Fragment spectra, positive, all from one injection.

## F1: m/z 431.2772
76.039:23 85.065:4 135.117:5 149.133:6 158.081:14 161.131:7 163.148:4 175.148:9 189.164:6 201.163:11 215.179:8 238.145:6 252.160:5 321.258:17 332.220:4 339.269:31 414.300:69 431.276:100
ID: Low-mass fragments fit 163.148 C12H19+, 158.081 C7H12NO3+, 149.133 C11H17+, 135.117 C10H15+, 85.065 C5H9O+, 76.039 C2H6NO2+.

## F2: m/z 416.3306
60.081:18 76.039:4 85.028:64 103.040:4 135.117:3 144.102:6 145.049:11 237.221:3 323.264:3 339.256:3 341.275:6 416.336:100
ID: Low-mass fragments fit 144.102 C7H14NO2+, 85.028 C4H5O2+, 76.039 C2H6NO2+, 60.081 C3H10N+. Often a marker: 85.028 (the acylcarnitine marker); isomers are possible.

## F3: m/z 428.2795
57.069:6[C4H9+] 76.039:51[C2H6NO2+] 85.065:15[C5H9O+] 95.087:7 107.050:11[C7H7O+] 121.066:6 135.115:10 149.131:8[C11H17+] 171.081:10[C12H11O+] 175.111:7[C12H15O+] 175.148:6[C13H19+] 213.125:6 227.143:7[C16H19O+] 245.114:6 269.188:14 335.236:21[C24H31O+ (C2H7NO3 lost)] 353.247:100[C24H33O2+ (C2H5NO2 lost)] 428.280:44[C26H38NO4+ precursor]
ID: Ion C26H38NO4+, likely [M+H]+ of C26H37NO4; structure open.
Possible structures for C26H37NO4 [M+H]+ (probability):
  CC(CCC(=O)NCC(=O)O)C1CCC2C3CCC4=CC(=O)C=CC4(C)C3CCC12C (in silico) 16%
  something else 84%

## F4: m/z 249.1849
43.055:15[C3H7+] 55.054:19[C4H7+] 67.055:25[C5H7+] 69.071:18[C5H9+] 79.055:20[C6H7+] 91.054:59[C7H7+] 93.069:28[C7H9+] 95.085:29[C7H11+] 105.070:51[C8H9+] 107.085:14[C8H11+] 117.070:16[C9H9+] 119.085:90[C9H11+] 123.079:15[C8H11O+] 131.085:22[C10H11+] 133.100:72[C10H13+] 135.115:14 161.094:15 189.164:100[C14H21+ (C2H4O2 lost)]
ID: Ion C16H25O2+, likely [M+H]+ of C16H24O2; structure open.

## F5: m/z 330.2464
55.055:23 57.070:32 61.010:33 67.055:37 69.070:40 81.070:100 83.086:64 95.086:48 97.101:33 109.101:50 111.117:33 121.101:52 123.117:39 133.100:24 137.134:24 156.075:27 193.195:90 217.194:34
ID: Low-mass fragments fit 123.117 C9H15+, 121.101 C9H13+, 111.117 C8H15+, 109.101 C8H13+, 97.101 C7H13+, 95.086 C7H11+, 81.070 C6H9+, 69.070 C5H9+, 57.070 C4H9+, 55.055 C4H7+.

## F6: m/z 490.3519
60.081:8[C3H10N+] 67.055:3[C5H7+] 81.069:2[C6H9+] 85.028:25[C4H5O2+] 93.069:4[C7H9+] 95.086:3[C7H11+] 99.045:1 104.106:2[C5H14NO+] 107.084:2[C8H11+] 109.101:4[C8H13+] 119.085:3[C9H11+] 121.101:2[C9H13+] 133.101:2[C10H13+] 145.049:5[C6H9O4+] 157.100:2 159.118:2[C12H15+] 184.073:7[C9H12O4+•] 490.352:100[C29H48NO5+ precursor]
ID: Tentatively the lipid CAR 22:5;O (C29H47NO5, [M+H]+).

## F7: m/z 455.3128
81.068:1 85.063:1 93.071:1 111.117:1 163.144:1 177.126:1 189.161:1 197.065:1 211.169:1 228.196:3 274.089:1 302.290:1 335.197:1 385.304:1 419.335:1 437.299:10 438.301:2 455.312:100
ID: Mass differences fit HCl to 419.335. Low-mass fragments fit 163.144 C7H19N2O2+. Ranked ion formulas (unconfirmed): C24H43N2O6+, score 0.20.

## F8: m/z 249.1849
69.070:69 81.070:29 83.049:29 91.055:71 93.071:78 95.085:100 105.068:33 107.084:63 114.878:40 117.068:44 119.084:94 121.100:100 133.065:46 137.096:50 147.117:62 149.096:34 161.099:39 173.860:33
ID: Composition C16H25O2+; not identified further.

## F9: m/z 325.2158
55.055:36[C4H7+] 69.070:34[C5H9+] 81.070:67[C6H9+] 93.069:67[C7H9+] 95.086:66[C7H11+] 97.099:26 97.970:86 105.070:29[C8H9+] 109.101:27[C8H13+] 117.069:33[C9H9+] 119.085:31[C9H11+] 121.099:26 127.980:100 133.100:23[C10H13+] 135.114:22 143.084:23 154.040:28[C11H6O+•] 325.214:67[C22H29O2+ precursor]
ID: Tentative composition C22H29O2+.

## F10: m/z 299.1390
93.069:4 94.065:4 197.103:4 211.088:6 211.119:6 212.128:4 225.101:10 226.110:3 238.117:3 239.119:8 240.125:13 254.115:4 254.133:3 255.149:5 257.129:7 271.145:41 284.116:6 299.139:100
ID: Tentative composition C17H19N2O3+.

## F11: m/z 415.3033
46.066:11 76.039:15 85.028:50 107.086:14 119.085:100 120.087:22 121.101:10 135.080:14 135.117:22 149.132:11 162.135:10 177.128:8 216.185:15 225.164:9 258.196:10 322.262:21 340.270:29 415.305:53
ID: Mass differences fit C2H5NO2 to 340.270. Low-mass fragments fit 149.132 C11H17+, 135.117 C10H15+, 121.101 C9H13+, 119.085 C9H11+, 107.086 C8H11+, 85.028 C4H5O2+, 76.039 C2H6NO2+, 46.066 C2H8N+.

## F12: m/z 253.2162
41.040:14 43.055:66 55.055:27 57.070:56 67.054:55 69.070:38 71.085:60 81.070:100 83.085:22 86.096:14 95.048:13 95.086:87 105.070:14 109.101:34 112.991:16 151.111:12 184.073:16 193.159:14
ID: Low-mass fragments fit 109.101 C8H13+, 95.086 C7H11+, 83.085 C6H11+, 81.070 C6H9+, 71.085 C5H11+, 69.070 C5H9+, 67.054 C5H7+, 57.070 C4H9+, 43.055 C3H7+.

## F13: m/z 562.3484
86.097:9[C5H12N+] 104.107:100[C5H14NO+] 503.274:74[C23H45NaO8P+ (C3H9N lost)] 504.275:4 562.347:56[C26H54NNaO8P+ precursor]
ID: Tentatively the lipid LPC 18:0;O (C26H54NO8P, [M+Na]+).

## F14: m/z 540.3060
67.054:4[C5H7+] 86.096:30[C5H12N+] 104.107:7[C5H14NO+] 146.982:79[C2H5NaO4P+] 184.076:4[C12H10NO+] 335.258:23[C21H35O3+] 357.241:9 364.320:14[C23H42NO2+] 481.232:100[C23H39NaO7P+ (C3H9N lost)] 482.233:14 540.307:73[C26H48NNaO7P+ precursor]
ID: Tentatively the lipid LPC 18:3 (C26H48NO7P, [M+Na]+).

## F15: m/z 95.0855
41.039:50[C3H5+ (C4H6 lost)] 43.017:5 43.055:5[C3H7+ (C4H4 lost)] 46.987:19 51.024:8 53.039:16[C4H5+ (C3H6 lost)] 55.055:74[C4H7+ (C3H4 lost)] 62.982:25 65.039:19[C5H5+ (C2H6 lost)] 67.055:100[C5H7+ (C2H4 lost)] 76.997:5 77.039:29 78.033:6 80.061:10 91.053:20
ID: Tentative composition C7H11+. May be an in-source fragment.

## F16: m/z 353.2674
67.054:64[C5H7+] 69.070:31[C5H9+] 79.055:23[C6H7+] 81.070:100[C6H9+] 93.070:45[C7H9+] 95.085:77[C7H11+] 107.086:46[C8H11+] 109.101:27[C8H13+] 121.101:55[C9H13+] 123.116:28[C9H15+] 131.085:22[C10H11+] 135.117:77[C10H15+] 147.115:27 149.132:35[C11H17+] 161.131:22 163.149:34[C12H19+] 243.210:42[C18H27+] 261.221:99[C18H29O+ (C3H8O3 lost)]
ID: Tentatively the lipid MG 18:3 (C21H36O4, [M+H]+).

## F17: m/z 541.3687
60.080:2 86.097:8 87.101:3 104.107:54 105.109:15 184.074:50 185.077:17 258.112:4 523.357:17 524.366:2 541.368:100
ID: Mass differences fit H2O to 523.357. Low-mass fragments fit 104.107 C5H14NO+, 86.097 C5H12N+. Often a marker: 104.107 (choline); isomers are possible.

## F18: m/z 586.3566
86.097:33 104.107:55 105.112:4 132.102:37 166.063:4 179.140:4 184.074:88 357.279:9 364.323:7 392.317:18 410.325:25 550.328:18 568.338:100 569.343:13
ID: Mass differences fit C6H8O6 to 410.325. Low-mass fragments fit 132.102 C6H14NO2+, 104.107 C5H14NO+, 86.097 C5H12N+. Often a marker: 104.107 (choline); isomers are possible.

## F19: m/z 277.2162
43.055:56[C3H7+] 55.055:19[C4H7+] 67.055:43[C5H7+] 71.086:37[C5H11+] 79.054:67[C6H7+] 81.070:59[C6H9+] 93.070:100[C7H9+] 95.086:42[C7H11+] 105.069:25[C8H9+] 107.085:63[C8H11+] 109.100:18[C8H13+] 119.085:19[C9H11+] 121.100:28[C9H13+] 133.101:21[C10H13+] 135.117:42[C10H15+] 149.131:17[C11H17+] 151.111:18[C10H15O+] 277.215:18[C18H29O2+ precursor]
ID: Tentatively the lipid FA 18:3;O (C18H30O3, [M+H-H2O]+).

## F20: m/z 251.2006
41.038:5[C3H5+] 43.018:7[C2H3O+] 43.055:69[C3H7+] 55.054:12[C4H7+] 57.070:6[C4H9+] 67.054:13[C5H7+] 71.086:100[C5H11+] 79.055:9[C6H7+] 81.070:10[C6H9+] 83.085:5[C6H11+] 93.070:10[C7H9+] 95.085:16[C7H11+] 99.079:25[C6H11O+] 107.085:8[C8H11+] 109.100:5 117.091:6[C6H13O2+] 135.116:16[C10H15+] 137.094:6
ID: Ion C16H27O2+, likely [M+H]+ of C16H26O2; structure open.
Possible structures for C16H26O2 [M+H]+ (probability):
  hexadeca-7,9-diene-6,11-dione, CCCCCC(=O)C=CC=CC(=O)CCCCC 11%
  (6,6-dimethyl-2-bicyclo[3.1.1]hept-2-enyl)methyl hexanoate, CCCCCC(=O)OCC1=CCC2CC1C2(C)C 7%
  something else 82%

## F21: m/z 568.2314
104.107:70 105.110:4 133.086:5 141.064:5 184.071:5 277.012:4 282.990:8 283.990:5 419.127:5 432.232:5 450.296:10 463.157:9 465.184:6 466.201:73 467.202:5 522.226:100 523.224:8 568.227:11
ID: Mass differences fit CH2O2 to 522.226. Low-mass fragments fit 104.107 C5H14NO+. Often a marker: 104.107 (choline); isomers are possible. Ranked ion formulas (unconfirmed): C26H38N3O9S+, score 0.45.

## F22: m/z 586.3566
141.019:8[C6H5O4+] 184.073:15[C9H12O4+•] 339.268:6 357.278:100[C24H37O2+] 358.282:11
ID: Tentatively chenodeoxycholoyl-24-O-(beta-glucuronate), CC(CCC(=O)OC1OC(C(=O)O)C(O)C(O)C1O)C1CCC2C3C(O)CC4CC(O)CCC4(C)C3CCC12C or a related isomer (C30H48O10, [M+NH4]+). Likely class: Steroids and steroid derivatives.
Possible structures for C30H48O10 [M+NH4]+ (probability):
  chenodeoxycholoyl-24-O-(beta-glucuronate), CC(CCC(=O)OC1OC(C(=O)O)C(O)C(O)C1O)C1CCC2C3C(O)CC4CC(O)CCC4(C)C3CCC12C 24%
  hyodeoxycholate 6-O-(beta-glucuronate), CC(CCC(=O)O)C1CCC2C3CC(OC4OC(C(=O)O)C(O)C(O)C4O)C4CC(O)CCC4(C)C3CCC12C 9%
  CC(CCC(=O)O)C1CCC2C3C(O)CC4CC(OC5OC(C(=O)O)C(O)C(O)C5O)CCC4(C)C3CCC12C 7%
  deoxycholic acid 3-glucuronide, CC(CCC(=O)O)C1CCC2C3CCC4CC(OC5OC(C(=O)O)C(O)C(O)C5O)CCC4(C)C3CC(O)C12C 5%
  deoxycholoyl-24-O-(beta-glucuronate), CC(CCC(=O)OC1OC(C(=O)O)C(O)C(O)C1O)C1CCC2C3CCC4CC(O)CCC4(C)C3CC(O)C12C 4%
  something else 51%

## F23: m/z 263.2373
55.054:21[C4H7+] 57.070:39[C4H9+] 67.054:53[C5H7+] 69.069:24[C5H9+] 71.086:14[C5H11+] 81.069:100[C6H9+] 83.048:14 91.054:18[C7H7+] 93.069:15[C7H9+] 95.085:44[C7H11+] 105.070:16[C8H9+] 107.086:16[C8H11+] 109.101:37[C8H13+] 121.102:28[C9H13+] 133.100:22[C10H13+] 151.110:14 175.145:13 245.225:13
ID: Composition C18H31O+; not identified further. Likely class: Fatty Acyls.

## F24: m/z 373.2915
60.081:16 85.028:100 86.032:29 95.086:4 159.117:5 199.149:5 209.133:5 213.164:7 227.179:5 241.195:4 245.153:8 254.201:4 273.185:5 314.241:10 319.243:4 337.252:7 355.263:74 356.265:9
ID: Low-mass fragments fit 85.028 C4H5O2+, 60.081 C3H10N+. Often a marker: 85.028 (the acylcarnitine marker); isomers are possible.

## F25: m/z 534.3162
86.096:7[C5H12N+] 104.107:100[C5H14NO+] 184.073:79[C5H15NO4P+] 258.111:4[C8H21NO6P+] 516.307:17[C26H47NO7P+ (H2O lost)] 534.319:91[C26H49NO8P+ precursor]
ID: Probably PC 18:2, C26H48NO8P, as [M+H]+.

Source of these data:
Organism or sample type: Homo sapiens
MS platform: 6545 Q-TOF LC/MS
Sample: dose: 20 uL injection
Study: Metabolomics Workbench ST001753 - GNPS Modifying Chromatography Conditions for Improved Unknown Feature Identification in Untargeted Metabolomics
Tags: GNPS
MassIVE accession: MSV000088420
